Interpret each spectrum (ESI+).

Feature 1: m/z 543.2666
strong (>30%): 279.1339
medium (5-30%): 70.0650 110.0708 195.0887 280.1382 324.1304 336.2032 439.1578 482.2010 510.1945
Small ions: 110.0708 C5H8N3+, 70.0650 C4H8N+. Commonly read as 110.0708 (histidine immonium), though other structures fit. No formula scored well. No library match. Elutes at 2.9 min.

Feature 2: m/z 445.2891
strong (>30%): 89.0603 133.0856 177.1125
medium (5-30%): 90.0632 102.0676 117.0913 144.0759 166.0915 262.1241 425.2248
Small ions: 144.0759 C5H10N3O2+, 133.0856 C6H13O3+, 117.0913 C6H13O2+, 89.0603 C4H9O2+. Commonly read as 133.0856 (polyethylene glycol unit), 89.0603 (polyethylene glycol unit), though other structures fit. No formula scored well. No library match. Elutes at 3.8 min.

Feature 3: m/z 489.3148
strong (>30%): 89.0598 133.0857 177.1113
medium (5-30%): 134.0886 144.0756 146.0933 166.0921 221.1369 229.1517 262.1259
Small ions: 133.0857 C6H13O3+, 89.0598 C4H9O2+. Commonly read as 133.0857 (polyethylene glycol unit), 89.0598 (polyethylene glycol unit), though other structures fit. No formula scored well. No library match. Elutes at 3.9 min.

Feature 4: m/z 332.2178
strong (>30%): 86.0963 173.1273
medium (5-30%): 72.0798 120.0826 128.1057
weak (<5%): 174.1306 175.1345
Tentatively Ser-Ile-Leu, CCC(C)C(NC(=O)C(N)CO)C(=O)NC(CC(C)C)C(=O)O or a related isomer (C15H29N3O5, [M+H]+). Likely class: Carboxylic acids and derivatives. Confidence 0.51. Elutes at 2.9 min.
Ranked candidates for C15H29N3O5 [M+H]+: 16% Ser-Ile-Ile, CCC(C)C(NC(=O)C(NC(=O)C(N)CO)C(C)CC)C(=O)O; 10% Ser-Ile-Leu, CCC(C)C(NC(=O)C(N)CO)C(=O)NC(CC(C)C)C(=O)O; 4% Ser-Leu-Leu, CC(C)CC(NC(=O)C(CC(C)C)NC(=O)C(N)CO)C(=O)O; 4% Ser-Leu-Ile, CCC(C)C(NC(=O)C(CC(C)C)NC(=O)C(N)CO)C(=O)O; 66% something else
Peak formulas, by exact mass: 173.1273 = C8H17N2O2+; 86.0963 = C5H12N+; 72.0798 = C4H10N+

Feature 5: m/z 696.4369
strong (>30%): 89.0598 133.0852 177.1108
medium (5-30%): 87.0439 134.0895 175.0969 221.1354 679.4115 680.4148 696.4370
[M+NH4]+ of C30H62O16, probably HO-PEG15-OH, OCCOCCOCCOCCOCCOCCOCCOCCOCCOCCOCCOCCOCCOCCOCCO. Likely class: Organooxygen compounds. Confidence 0.74. Elutes at 3.6 min.
Ranked candidates for C30H62O16 [M+NH4]+: 74% HO-PEG15-OH, OCCOCCOCCOCCOCCOCCOCCOCCOCCOCCOCCOCCOCCOCCOCCO; 26% something else
Peak formulas, by exact mass: 696.4370 = precursor; 679.4115 = C30H63O16+ loss of NH3; 177.1108 = C8H17O4+ (*CCOCCOCCOCCO); 175.0969 = C8H15O4+; 133.0852 = C6H13O3+ (*CCOCCOCCO); 89.0598 = C4H9O2+ (*CCOCCO); 87.0439 = C4H7O2+

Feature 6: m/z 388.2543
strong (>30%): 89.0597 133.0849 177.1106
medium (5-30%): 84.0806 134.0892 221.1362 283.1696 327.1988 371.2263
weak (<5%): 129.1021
[M+NH4]+ of C16H34O9, probably Octaethylene glycol, OCCOCCOCCOCCOCCOCCOCCOCCO. Likely class: Organooxygen compounds. Confidence 0.88. Elutes at 2.8 min.
Ranked candidates for C16H34O9 [M+NH4]+: 88% Octaethylene glycol, OCCOCCOCCOCCOCCOCCOCCOCCO; 12% something else
Peak formulas, by exact mass: 371.2263 = C16H35O9+ loss of NH3; 133.0849 = C6H13O3+ (*CCOCCOCCO); 89.0597 = C4H9O2+ (*CCOCCO)

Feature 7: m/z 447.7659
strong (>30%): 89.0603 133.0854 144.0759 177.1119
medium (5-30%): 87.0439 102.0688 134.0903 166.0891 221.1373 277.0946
Small ions: 144.0759 C5H10N3O2+, 89.0603 C4H9O2+, 87.0439 C4H7O2+. Commonly read as 89.0603 (polyethylene glycol unit), though other structures fit. No formula scored well. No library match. Elutes at 3.8 min.

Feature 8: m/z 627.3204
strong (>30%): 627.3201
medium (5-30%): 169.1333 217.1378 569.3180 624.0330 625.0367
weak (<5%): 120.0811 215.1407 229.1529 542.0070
Small ions: 169.1333 C9H17N2O+, 120.0811 C8H10N+. No formula scored well. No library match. Elutes at 3.5 min.

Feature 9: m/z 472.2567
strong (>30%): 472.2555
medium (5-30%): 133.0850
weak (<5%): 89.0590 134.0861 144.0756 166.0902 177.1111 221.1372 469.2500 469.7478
Ion formula probably C27H35N3NaO3+. Another ion of the same compound would help confirm this. Confidence 0.66. Elutes at 3.9 min.
Peak formulas, by exact mass: 144.0756 = C5H10N3O2+

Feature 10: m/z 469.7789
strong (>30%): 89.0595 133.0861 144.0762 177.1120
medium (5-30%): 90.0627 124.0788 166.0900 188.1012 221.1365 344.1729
Small ions: 144.0762 C5H10N3O2+, 133.0861 C6H13O3+, 89.0595 C4H9O2+. Commonly read as 133.0861 (polyethylene glycol unit), 89.0595 (polyethylene glycol unit), though other structures fit. No formula scored well. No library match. Elutes at 3.9 min.

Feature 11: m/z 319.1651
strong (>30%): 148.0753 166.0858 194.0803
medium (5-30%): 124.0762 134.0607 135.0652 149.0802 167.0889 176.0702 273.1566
Likely formula C17H22N2O4 ([M+H]+, ion C17H23N2O4+). Confidence 0.88. Elutes at 3.8 min.
Peak formulas, by exact mass: 194.0803 = C10H12NO3+; 176.0702 = C10H10NO2+; 166.0858 = C9H12NO2+; 148.0753 = C9H10NO+; 134.0607 = C8H8NO+; 124.0762 = C7H10NO+

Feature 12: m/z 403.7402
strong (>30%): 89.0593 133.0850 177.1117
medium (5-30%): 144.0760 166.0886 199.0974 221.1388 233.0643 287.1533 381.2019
Small ions: 144.0760 C5H10N3O2+, 89.0593 C4H9O2+. Commonly read as 89.0593 (polyethylene glycol unit), though other structures fit. No formula scored well. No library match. Elutes at 3.7 min.

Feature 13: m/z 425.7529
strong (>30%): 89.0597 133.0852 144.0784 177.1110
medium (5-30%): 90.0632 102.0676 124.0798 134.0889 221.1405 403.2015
Small ions: 89.0597 C4H9O2+. Commonly read as 89.0597 (polyethylene glycol unit), though other structures fit. No formula scored well. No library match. Elutes at 3.7 min.

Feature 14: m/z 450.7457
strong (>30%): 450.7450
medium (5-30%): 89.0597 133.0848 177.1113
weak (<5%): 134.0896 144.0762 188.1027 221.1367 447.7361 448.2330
Small ions: 144.0762 C5H10N3O2+, 89.0597 C4H9O2+. Commonly read as 89.0597 (polyethylene glycol unit), though other structures fit. No formula scored well. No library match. Elutes at 3.8 min.

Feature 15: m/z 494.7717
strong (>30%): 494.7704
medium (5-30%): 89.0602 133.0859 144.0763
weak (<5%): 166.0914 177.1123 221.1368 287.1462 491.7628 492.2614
Small ions: 144.0763 C5H10N3O2+, 133.0859 C6H13O3+, 89.0602 C4H9O2+. Commonly read as 133.0859 (polyethylene glycol unit), 89.0602 (polyethylene glycol unit), though other structures fit. No formula scored well. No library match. Elutes at 3.9 min.

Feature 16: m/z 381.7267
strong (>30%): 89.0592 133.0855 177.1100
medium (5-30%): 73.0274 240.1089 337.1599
Small ions: 133.0855 C6H13O3+, 89.0592 C4H9O2+. Commonly read as 133.0855 (polyethylene glycol unit), 89.0592 (polyethylene glycol unit), though other structures fit. No formula scored well. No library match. Elutes at 3.6 min.

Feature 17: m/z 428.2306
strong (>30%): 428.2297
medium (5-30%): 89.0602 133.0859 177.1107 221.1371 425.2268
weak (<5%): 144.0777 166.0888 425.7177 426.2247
Small ions: 133.0859 C6H13O3+, 89.0602 C4H9O2+. Commonly read as 133.0859 (polyethylene glycol unit), 89.0602 (polyethylene glycol unit), though other structures fit. No formula scored well. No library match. Elutes at 3.7 min.

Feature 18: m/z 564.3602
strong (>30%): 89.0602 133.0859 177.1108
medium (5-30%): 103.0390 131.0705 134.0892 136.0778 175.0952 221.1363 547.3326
[M+NH4]+ of C24H50O13, probably dodecaethylene glycol, OCCOCCOCCOCCOCCOCCOCCOCCOCCOCCOCCOCCO. This scan alone may not settle the call. Confidence 0.75. Elutes at 3.4 min.
Ranked candidates for C24H50O13 [M+NH4]+: 75% dodecaethylene glycol, OCCOCCOCCOCCOCCOCCOCCOCCOCCOCCOCCOCCO; 5% COC(COCCOCCOCCOCCOCCOCCOCCOCCOCCOCCO)OC; 3% OCCOCCOCCOCCOCCOCCCCOCCOCCOCCOCCOCCOO; 17% something else
Peak formulas, by exact mass: 547.3326 = C24H51O13+ loss of NH3; 177.1108 = C8H17O4+ (*CCOCCOCCOCCO); 175.0952 = C8H15O4+; 133.0859 = C6H13O3+ (*CCOCCOCCO); 131.0705 = C6H11O3+; 103.0390 = C4H7O3+; 89.0602 = C4H9O2+ (*CCOCCO)

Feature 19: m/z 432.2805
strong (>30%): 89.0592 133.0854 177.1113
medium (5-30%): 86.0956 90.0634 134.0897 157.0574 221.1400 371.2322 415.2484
Tentatively Nonaethylene glycol, OCCOCCOCCOCCOCCOCCOCCOCCOCCO (C18H38O10, [M+NH4]+). Another ion of the same compound would help confirm this. Confidence 0.56. Elutes at 3.0 min.
Peak formulas, by exact mass: 177.1113 = C8H17O4+; 133.0854 = C6H13O3+; 89.0592 = C4H9O2+

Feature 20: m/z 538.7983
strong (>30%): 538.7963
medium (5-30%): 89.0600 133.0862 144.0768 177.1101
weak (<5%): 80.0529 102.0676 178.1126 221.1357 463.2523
Small ions: 133.0862 C6H13O3+, 89.0600 C4H9O2+. Commonly read as 133.0862 (polyethylene glycol unit), 89.0600 (polyethylene glycol unit), though other structures fit. No formula scored well. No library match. Elutes at 4.0 min.

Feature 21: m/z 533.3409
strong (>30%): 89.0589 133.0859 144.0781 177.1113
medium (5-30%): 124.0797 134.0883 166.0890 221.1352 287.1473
Small ions: 133.0859 C6H13O3+, 89.0589 C4H9O2+. Commonly read as 133.0859 (polyethylene glycol unit), 89.0589 (polyethylene glycol unit), though other structures fit. No formula scored well. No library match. Elutes at 4.0 min.

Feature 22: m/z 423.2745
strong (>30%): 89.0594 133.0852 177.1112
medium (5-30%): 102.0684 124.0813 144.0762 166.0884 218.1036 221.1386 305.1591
Ion formula probably C25H35N4O2+. Another ion of the same compound would help confirm this. Confidence 0.58. Elutes at 3.8 min.
Peak formulas, by exact mass: 144.0762 = C5H10N3O2+

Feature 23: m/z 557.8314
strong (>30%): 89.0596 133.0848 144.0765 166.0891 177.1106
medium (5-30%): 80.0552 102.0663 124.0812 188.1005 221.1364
Small ions: 144.0765 C5H10N3O2+, 89.0596 C4H9O2+. Commonly read as 89.0596 (polyethylene glycol unit), though other structures fit. No formula scored well. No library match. Elutes at 4.0 min.

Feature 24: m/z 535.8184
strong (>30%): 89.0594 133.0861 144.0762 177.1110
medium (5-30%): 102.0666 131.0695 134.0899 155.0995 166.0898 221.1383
Small ions: 144.0762 C5H10N3O2+, 133.0861 C6H13O3+, 89.0594 C4H9O2+. Commonly read as 133.0861 (polyethylene glycol unit), 89.0594 (polyethylene glycol unit), though other structures fit. No formula scored well. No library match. Elutes at 4.0 min.

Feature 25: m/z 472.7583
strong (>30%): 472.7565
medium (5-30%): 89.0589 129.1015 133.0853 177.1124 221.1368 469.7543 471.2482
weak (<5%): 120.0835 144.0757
Small ions: 144.0757 C5H10N3O2+, 89.0589 C4H9O2+. Commonly read as 89.0589 (polyethylene glycol unit), though other structures fit. No formula scored well. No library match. Elutes at 3.9 min.

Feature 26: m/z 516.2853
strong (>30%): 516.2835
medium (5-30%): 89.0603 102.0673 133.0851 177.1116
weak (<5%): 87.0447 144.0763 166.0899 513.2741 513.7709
Small ions: 144.0763 C5H10N3O2+, 89.0603 C4H9O2+. Commonly read as 89.0603 (polyethylene glycol unit), though other structures fit. No formula scored well. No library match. Elutes at 4.0 min.

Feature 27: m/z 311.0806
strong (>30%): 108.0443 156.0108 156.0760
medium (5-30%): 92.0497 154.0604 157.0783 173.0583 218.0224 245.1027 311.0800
[M+H]+ of C12H14N4O4S, probably Sulfadimethoxine, COc1cc(NS(=O)(=O)c2ccc(N)cc2)nc(OC)n1. Likely class: Benzene and substituted derivatives. Confidence 0.79. Elutes at 3.8 min.
Ranked candidates for C12H14N4O4S [M+H]+: 79% Sulfadimethoxine, COc1cc(NS(=O)(=O)c2ccc(N)cc2)nc(OC)n1; 9% sulphamoprine, COc1cc(OC)nc(NS(=O)(=O)c2ccc(N)cc2)n1; 5% Sulfadoxine, COc1ncnc(NS(=O)(=O)c2ccc(N)cc2)c1OC; 7% something else
Peak formulas, by exact mass: 311.0800 = precursor; 245.1027 = C12H13N4O2+ loss of H2O2S; 218.0224 = C6H8N3O4S+ (*S(=O)(=O)Nc1cc(OC)nc(OC)n1); 156.0760 = C6H10N3O2+ (*Nc1cc(OC)nc(OC)n1); 156.0108 = C6H6NO2S+ (*S(=O)(=O)c1ccc(N)cc1); 154.0604 = C6H8N3O2+ (*Nc1cc(OC)nc(OC)n1); 108.0443 = C6H6NO+; 92.0497 = C6H6N+ (*c1ccc(N)cc1)

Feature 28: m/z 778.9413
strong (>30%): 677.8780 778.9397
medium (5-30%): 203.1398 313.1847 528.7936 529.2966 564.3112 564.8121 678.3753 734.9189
No formula scored well. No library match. Elutes at 3.2 min.

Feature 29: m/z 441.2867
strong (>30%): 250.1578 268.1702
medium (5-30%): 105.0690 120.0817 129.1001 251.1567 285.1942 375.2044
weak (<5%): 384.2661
Likely formula C25H36N4O3 ([M+H]+, ion C25H37N4O3+). Likely class: Carboxylic acids and derivatives. Confidence 0.88. Elutes at 3.9 min.
Ranked candidates for C25H36N4O3 [M+H]+: 17% CNC(=O)NC(C(=O)NC(Cc1ccccc1)CC(O)C(N)Cc1ccccc1)C(C)C (in silico); 83% something else
Peak formulas, by exact mass: 285.1942 = C18H25N2O+; 268.1702 = C18H22NO+; 250.1578 = C18H20N+; 105.0690 = C8H9+

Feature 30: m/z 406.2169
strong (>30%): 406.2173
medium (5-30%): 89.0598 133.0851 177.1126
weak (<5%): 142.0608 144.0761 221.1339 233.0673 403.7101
Small ions: 144.0761 C5H10N3O2+, 142.0608 C5H8N3O2+, 89.0598 C4H9O2+. Commonly read as 89.0598 (polyethylene glycol unit), though other structures fit. No formula scored well. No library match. Elutes at 3.7 min.

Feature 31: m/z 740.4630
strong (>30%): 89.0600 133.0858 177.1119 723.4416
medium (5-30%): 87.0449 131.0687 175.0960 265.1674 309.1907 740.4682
Tentatively HO-PEG16-OH, OCCOCCOCCOCCOCCOCCOCCOCCOCCOCCOCCOCCOCCOCCOCCOCCO (C32H66O17, [M+NH4]+). Likely class: Organooxygen compounds. Confidence 0.68. Elutes at 3.6 min.
Ranked candidates for C32H66O17 [M+NH4]+: 68% HO-PEG16-OH, OCCOCCOCCOCCOCCOCCOCCOCCOCCOCCOCCOCCOCCOCCOCCOCCO; 32% something else
Peak formulas, by exact mass: 740.4682 = precursor; 309.1907 = C14H29O7+; 265.1674 = C15H23NO3+•; 177.1119 = C8H17O4+; 175.0960 = C8H15O4+; 133.0858 = C6H13O3+; 89.0600 = C4H9O2+

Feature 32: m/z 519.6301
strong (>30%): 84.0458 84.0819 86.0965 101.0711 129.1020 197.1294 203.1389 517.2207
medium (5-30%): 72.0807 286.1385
Small ions: 129.1020 C6H13N2O+, 101.0711 C4H9N2O+, 86.0965 C5H12N+, 72.0807 C4H10N+. Commonly read as 86.0965 (leucine or isoleucine immonium), though other structures fit. No formula scored well. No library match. Elutes at 3.2 min.

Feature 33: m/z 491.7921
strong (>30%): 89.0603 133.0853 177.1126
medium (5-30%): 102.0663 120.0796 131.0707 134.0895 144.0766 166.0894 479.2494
Small ions: 144.0766 C5H10N3O2+, 131.0707 C6H11O3+, 89.0603 C4H9O2+. Commonly read as 89.0603 (polyethylene glycol unit), though other structures fit. No formula scored well. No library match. Elutes at 3.9 min.

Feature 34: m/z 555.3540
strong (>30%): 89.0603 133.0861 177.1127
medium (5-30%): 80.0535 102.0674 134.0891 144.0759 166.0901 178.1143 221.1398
Small ions: 144.0759 C5H10N3O2+, 133.0861 C6H13O3+, 89.0603 C4H9O2+. Commonly read as 133.0861 (polyethylene glycol unit), 89.0603 (polyethylene glycol unit), though other structures fit. No formula scored well. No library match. Elutes at 4.1 min.

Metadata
Source: Homo sapiens
Acquired on: maXis
Preparation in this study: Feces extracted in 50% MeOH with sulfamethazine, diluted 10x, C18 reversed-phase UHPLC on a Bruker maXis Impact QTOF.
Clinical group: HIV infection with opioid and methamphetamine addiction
Method: C18 RP-UHPLC, Bruker maXis Impact
Treatment: with buffer
Extract: 50% methanol
Material: feces
Dataset: SEED - HNRC MIBI HIV fecal samples 04042019
